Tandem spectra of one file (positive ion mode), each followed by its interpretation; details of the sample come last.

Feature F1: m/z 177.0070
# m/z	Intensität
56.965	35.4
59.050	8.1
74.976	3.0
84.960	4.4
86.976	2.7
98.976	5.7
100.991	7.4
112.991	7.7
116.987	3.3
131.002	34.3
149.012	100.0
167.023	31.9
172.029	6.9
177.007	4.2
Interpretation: Probably not a sample metabolite as such: calcium adduct ion, CaC4H9O5+. Observed at 149 s.

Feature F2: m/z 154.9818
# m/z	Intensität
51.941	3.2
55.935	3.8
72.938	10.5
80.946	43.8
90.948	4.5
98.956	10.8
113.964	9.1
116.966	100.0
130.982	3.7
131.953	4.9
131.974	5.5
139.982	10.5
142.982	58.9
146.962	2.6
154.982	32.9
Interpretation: Reads as inorganic or metal-containing ion. Observed at 149 s.

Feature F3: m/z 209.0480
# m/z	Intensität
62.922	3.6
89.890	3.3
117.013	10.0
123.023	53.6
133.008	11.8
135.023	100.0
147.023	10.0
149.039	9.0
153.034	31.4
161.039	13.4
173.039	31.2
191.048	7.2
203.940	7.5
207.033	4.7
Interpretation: Probably not a sample metabolite as such: calcium adduct ion, CaC9H13O3+. Observed at 150 s.

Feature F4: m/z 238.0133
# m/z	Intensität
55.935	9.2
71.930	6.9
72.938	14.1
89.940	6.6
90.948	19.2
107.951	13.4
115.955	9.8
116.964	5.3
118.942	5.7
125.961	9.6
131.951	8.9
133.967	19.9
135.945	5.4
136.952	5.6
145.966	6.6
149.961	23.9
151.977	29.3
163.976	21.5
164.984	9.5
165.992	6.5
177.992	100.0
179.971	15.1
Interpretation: Reads as inorganic or metal-containing ion. Observed at 151 s.

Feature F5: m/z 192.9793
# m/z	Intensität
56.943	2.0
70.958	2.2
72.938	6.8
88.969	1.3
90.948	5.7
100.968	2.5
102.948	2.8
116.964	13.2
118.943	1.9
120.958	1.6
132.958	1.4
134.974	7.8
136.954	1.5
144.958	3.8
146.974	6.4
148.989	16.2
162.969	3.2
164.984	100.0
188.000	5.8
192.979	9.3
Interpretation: Reads as inorganic or metal-containing ion. Observed at 151 s.

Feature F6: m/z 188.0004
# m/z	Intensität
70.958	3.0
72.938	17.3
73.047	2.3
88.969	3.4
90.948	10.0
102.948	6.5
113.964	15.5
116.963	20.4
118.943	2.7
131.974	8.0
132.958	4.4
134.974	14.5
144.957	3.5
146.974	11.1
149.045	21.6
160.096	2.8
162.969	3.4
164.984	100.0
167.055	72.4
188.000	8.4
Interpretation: Reads as inorganic or metal-containing ion. Observed at 151 s.

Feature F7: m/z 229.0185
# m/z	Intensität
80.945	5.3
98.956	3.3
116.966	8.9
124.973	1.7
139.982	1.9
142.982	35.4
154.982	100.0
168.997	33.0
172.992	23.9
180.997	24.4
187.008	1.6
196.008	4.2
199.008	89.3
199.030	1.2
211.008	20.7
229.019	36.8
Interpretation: Mass differences fit H2O to 211.008, CH2O to 199.008, C2H4O2 to 168.997. No formula scored well. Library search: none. Observed at 151 s.

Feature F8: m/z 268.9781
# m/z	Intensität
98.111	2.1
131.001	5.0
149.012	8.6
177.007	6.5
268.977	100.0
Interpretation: Reads as siloxane background ion. A better scan would help confirm this. Observed at 152 s.

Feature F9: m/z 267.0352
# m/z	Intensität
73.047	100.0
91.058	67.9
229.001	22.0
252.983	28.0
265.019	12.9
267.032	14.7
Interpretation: Reads as siloxane background ion. A better scan would help confirm this. Observed at 154 s.

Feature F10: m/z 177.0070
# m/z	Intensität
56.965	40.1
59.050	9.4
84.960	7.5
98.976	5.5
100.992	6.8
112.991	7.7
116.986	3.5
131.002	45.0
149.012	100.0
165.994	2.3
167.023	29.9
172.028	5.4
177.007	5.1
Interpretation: Probably not a sample metabolite as such: calcium adduct ion, CaC4H9O5+. Observed at 154 s.

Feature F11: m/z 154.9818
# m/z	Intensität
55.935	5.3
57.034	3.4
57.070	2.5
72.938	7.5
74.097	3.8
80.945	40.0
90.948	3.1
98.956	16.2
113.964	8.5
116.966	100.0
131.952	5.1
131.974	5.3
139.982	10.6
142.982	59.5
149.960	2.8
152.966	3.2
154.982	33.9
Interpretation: Reads as inorganic or metal-containing ion. Observed at 155 s.

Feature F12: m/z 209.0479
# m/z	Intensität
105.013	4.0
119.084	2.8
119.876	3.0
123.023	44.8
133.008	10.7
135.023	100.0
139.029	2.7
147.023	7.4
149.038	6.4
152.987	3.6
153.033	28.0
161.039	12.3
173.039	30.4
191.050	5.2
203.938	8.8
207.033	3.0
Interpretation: Probably not a sample metabolite as such: calcium adduct ion, CaC9H13O3+. Observed at 155 s.

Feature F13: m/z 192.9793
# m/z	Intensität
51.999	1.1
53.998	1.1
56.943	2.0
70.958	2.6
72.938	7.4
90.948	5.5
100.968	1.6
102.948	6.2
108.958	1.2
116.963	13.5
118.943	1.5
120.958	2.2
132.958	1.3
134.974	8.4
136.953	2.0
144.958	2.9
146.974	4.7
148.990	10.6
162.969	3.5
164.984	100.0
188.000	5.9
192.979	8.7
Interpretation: Reads as inorganic or metal-containing ion. Observed at 156 s.

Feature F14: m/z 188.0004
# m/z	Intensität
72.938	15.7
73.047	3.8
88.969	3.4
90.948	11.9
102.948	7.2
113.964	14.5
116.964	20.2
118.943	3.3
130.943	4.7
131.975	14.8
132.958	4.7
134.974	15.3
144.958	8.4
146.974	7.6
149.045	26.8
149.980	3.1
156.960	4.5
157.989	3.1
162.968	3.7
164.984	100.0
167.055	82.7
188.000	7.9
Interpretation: Reads as inorganic or metal-containing ion. Observed at 156 s.

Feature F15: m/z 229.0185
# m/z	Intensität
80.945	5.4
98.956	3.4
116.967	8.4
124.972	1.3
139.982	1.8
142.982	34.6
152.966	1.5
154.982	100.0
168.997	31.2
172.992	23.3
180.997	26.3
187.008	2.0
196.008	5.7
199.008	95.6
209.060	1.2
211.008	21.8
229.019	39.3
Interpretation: Mass differences fit H2O to 211.008, CH2O to 199.008, C2H4O2 to 168.997. No formula scored well. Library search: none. Observed at 157 s.

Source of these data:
Instrument: Q Exactive HF
Run type: blank
Data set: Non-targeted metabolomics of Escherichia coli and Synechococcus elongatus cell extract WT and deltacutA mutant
